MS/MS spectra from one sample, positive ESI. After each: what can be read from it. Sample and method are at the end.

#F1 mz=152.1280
59.049 5 C3H7O+
73.065 100 C4H9O+
74.068 5
89.060 55 C4H9O2+
93.070 8
107.086 7
111.968 4
117.091 18 C6H13O2+
125.060 6
135.101 37 C6H15O3+
ID: [M+NH4]+ of C6H14O3; a weak lead is 2-(2-Ethoxyethoxy)ethanol, CCOCCOCCO or something close to it. Class: Organooxygen compounds. (p = 0.51). RT = 161 s.
Structure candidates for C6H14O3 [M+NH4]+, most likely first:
2-(2-Ethoxyethoxy)ethanol, CCOCCOCCO 0.39
something else 0.61

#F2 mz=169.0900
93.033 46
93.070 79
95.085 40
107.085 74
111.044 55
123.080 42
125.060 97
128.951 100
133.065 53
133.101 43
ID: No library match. No confident formula. Fragments with one fitting formula: 107.085 C8H11+, 95.085 C7H11+, 93.070 C7H9+. RT = 184 s

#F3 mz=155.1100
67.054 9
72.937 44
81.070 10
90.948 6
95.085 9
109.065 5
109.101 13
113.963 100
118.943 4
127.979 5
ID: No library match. No confident formula. RT = 198 s

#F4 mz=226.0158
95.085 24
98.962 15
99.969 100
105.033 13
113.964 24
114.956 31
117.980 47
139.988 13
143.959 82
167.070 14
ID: Likely inorganic or metal-containing ion. (p = 0.80). RT = 195 s

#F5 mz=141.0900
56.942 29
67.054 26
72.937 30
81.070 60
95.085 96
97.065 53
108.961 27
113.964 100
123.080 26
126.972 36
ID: C8H13O2+; most likely C8H12O2 as [M+H]+. No structure assigned. RT = 226 s

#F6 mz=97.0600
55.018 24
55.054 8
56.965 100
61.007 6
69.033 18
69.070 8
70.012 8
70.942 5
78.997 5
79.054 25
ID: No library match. No confident formula. RT = 198 s

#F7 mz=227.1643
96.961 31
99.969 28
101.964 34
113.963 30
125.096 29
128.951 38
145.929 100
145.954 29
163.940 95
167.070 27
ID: Likely inorganic or metal-containing ion. (p = 0.80). RT = 181 s

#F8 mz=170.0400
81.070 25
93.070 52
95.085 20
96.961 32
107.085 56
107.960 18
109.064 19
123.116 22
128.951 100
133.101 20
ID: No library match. No confident formula. Fragments with one fitting formula: 93.070 C7H9+. RT = 207 s

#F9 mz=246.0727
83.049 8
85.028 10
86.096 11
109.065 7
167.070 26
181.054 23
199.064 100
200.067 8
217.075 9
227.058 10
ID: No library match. No confident formula. Fragments with one fitting formula: 109.065 C7H9O+, 86.096 C5H12N+, 85.028 C4H5O2+, 83.049 C5H7O+. RT = 148 s

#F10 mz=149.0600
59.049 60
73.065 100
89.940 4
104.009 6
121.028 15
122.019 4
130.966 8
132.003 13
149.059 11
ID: Composition C9H9O2+; not identified further. RT = 199 s

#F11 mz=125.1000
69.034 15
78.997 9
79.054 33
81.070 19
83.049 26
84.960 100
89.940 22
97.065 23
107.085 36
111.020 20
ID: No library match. No confident formula. RT = 175 s

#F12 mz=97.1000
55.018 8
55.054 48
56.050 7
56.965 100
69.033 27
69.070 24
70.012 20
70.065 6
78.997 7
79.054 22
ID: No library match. No confident formula. Precursor loses C2H4 to 69.070. Fragments with one fitting formula: 69.070 C5H9+, 55.054 C4H7+. RT = 153 s

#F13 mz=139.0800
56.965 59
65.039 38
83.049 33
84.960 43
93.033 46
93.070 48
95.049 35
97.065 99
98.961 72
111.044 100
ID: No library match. No confident formula. RT = 214 s

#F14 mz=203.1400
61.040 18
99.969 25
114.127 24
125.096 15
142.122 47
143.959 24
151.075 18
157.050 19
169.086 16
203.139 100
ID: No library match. No confident formula. Fragments with one fitting formula: 142.122 C8H16NO+, 125.096 C8H13O+, 114.127 C7H16N+. RT = 174 s

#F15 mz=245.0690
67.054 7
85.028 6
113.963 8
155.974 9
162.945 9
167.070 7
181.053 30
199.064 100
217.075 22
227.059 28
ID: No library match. Candidate ion formulas, none certain: C8H13N4O3S+ (72% of fragment height); C7H19O5P2+ (72% of fragment height). The first would be C8H12N4O3S as [M+H]+. Under C8H13N4O3S+: main product ions: 227.059 C8H11N4O2S+, 217.075 C7H13N4O2S+, 199.064 C7H11N4OS+, 181.053 C7H9N4S+, 113.963 C3NO2S+, 85.028 C4H5O2+, 67.054 C5H7+. Precursor loses H2O to 227.059, CO to 217.075, CH2O2 to 199.064, CH2O2 + H2O to 181.053. RT = 153 s

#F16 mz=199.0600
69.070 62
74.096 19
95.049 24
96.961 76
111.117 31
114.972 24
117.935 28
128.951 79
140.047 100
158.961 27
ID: C9H11O5+; most likely C9H10O5 as [M+H]+. No structure assigned. Much of the strong signal is not assigned to this ion. RT = 229 s

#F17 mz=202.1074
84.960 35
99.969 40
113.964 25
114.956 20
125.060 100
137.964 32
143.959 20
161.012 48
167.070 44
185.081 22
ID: Composition C9H16NO4+; not identified further. Much of the strong signal is not assigned to this ion. RT = 188 s

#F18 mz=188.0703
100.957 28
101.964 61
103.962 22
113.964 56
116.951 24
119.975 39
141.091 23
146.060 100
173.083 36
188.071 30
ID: Tentative composition C11H10NO2+. This ion alone may not settle the call. Much of the strong signal is not assigned to this ion. RT = 160 s

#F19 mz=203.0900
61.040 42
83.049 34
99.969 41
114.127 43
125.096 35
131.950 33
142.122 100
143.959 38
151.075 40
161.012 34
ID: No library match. No confident formula. Fragments with one fitting formula: 125.096 C8H13O+, 83.049 C5H7O+. RT = 176 s

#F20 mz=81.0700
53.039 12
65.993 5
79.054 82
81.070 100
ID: Tentative composition C6H9+. RT = 146 s

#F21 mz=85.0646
56.965 30
57.034 17 C3H5O+
57.070 54 C4H9+
67.016 14
67.054 37 C5H7+
74.893 8
85.064 100 precursor
ID: C5H9O+; most likely C5H8O as [M+H]+. No structure assigned. (p = 0.73). RT = 154 s.
Structure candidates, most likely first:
pent-3-en-2-one, CC=CC(C)=O as [M+H]+ 0.06
5-hydroxypentan-2-one, CC(=O)CCCO as [M+H-H2O]+ 0.04
Cyclopentanone, O=C1CCCC1 as [M+H]+ 0.04
something else 0.86

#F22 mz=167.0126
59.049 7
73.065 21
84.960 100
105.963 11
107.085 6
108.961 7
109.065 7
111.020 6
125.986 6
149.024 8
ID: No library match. No confident formula. Fragments with one fitting formula: 59.049 C3H7O+. RT = 174 s

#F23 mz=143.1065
71.049 100 C4H7O+
73.065 17 C4H9O+
83.085 16 C6H11+
84.960 58
85.065 51 C5H9O+
97.065 17 C6H9O+
97.101 31 C7H13+
107.085 90 C8H11+
125.096 56 C8H13O+
143.106 26 precursor
ID: C8H15O2+; most likely C8H14O2 as [M+H]+. No structure assigned. (p = 0.89). RT = 161 s

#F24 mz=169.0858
81.070 40 C6H9+
93.070 69 C7H9+
96.961 38
105.070 45 C8H9+
107.085 73 C8H11+
123.080 43 C8H11O+
123.117 38
128.951 95
133.065 100 C9H9O+
133.101 48
ID: C9H13O3+; most likely C9H12O3 as [M+H]+. No structure assigned. (p = 0.76). RT = 195 s

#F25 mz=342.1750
71.086 7 C5H11+
75.026 17
81.070 10 C6H9+
85.028 6 C4H5O2+
99.080 62 C6H11O+
105.034 8 C7H5O+
109.065 17 C7H9O+
117.091 92 C6H13O2+
127.075 100 C7H11O2+
163.075 18 C10H11O2+
ID: C13H28NO9+; most likely C13H24O9 as [M+NH4]+. No structure assigned. (p = 0.80). RT = 231 s

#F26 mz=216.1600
69.070 6 C5H9+
83.049 8 C5H7O+
86.060 18 C4H8NO+
87.044 12 C4H7O2+
111.044 23 C6H7O2+
130.122 11 C7H16NO+
155.070 45
173.081 46
198.149 100 C11H20NO2+
216.159 26 precursor
ID: C11H22NO3+; most likely C11H21NO3 as [M+H]+. No structure assigned. (p = 0.76). RT = 154 s

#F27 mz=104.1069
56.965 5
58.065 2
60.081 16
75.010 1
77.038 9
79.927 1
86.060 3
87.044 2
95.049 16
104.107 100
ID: Tentative composition C5H14NO+. RT = 178 s

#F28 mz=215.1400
61.040 16
85.039 10 C3H5N2O+
86.060 8 C4H8NO+
95.085 23 C7H11+
109.101 16 C8H13+
113.060 11 C6H9O2+
127.112 9 C8H15O+
154.122 23 C9H16NO+
155.107 64 C9H15O2+
215.140 100 precursor
ID: Tentatively Dethiobiotin, CC1NC(=O)NC1CCCCCC(=O)O (C10H18N2O3, [M+H]+). (p = 0.57). RT = 232 s.
Structure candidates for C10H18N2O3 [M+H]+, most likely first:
Dethiobiotin, CC1NC(=O)NC1CCCCCC(=O)O 0.57
something else 0.43

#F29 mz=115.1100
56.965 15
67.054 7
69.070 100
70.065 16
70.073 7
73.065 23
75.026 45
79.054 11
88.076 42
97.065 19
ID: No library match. No confident formula. Fragments with one fitting formula: 73.065 C4H9O+, 70.065 C4H8N+, 69.070 C5H9+. Often a marker: 70.065 (proline immonium); isomers are possible. RT = 165 s

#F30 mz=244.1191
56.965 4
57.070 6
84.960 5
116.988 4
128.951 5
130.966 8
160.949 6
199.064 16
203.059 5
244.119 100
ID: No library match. No confident formula. Fragments with one fitting formula: 57.070 C4H9+. RT = 160 s

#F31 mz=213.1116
84.960 69
107.085 38 C8H11+
125.060 40 C7H9O2+
149.096 31 C10H13O+
151.039 50 C8H7O3+
151.075 44 C9H11O2+
154.967 45
165.054 28 C9H9O3+
169.086 100 C9H13O3+
195.102 68 C11H15O3+
ID: C11H17O4+; most likely C11H16O4 as [M+H]+. No structure assigned. (p = 0.88). RT = 201 s

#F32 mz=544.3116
58.009 6
230.175 9 C12H24NO3+
244.189 12
364.247 26 C21H34NO4+
382.257 100 C21H36NO5+
472.187 8
489.842 9
ID: Tentative composition C27H46NO10+. (p = 0.84). RT = 188 s

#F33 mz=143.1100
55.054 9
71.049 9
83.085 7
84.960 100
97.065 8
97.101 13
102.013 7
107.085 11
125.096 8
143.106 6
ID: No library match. No confident formula. RT = 207 s

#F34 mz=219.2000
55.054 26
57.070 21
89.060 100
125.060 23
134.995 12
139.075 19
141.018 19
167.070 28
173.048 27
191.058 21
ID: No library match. No confident formula. RT = 164 s

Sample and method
Listed for the study as a whole: Bacteria, Fungi
Acquired on: Q Exactive Plus
Study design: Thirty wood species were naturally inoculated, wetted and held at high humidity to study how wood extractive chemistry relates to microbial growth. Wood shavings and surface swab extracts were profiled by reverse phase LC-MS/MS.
Run details: method: reverse phase LC-MS/MS, Q Exactive Plus; material: wood shavings extract; extract: 50% methanol soak
Study: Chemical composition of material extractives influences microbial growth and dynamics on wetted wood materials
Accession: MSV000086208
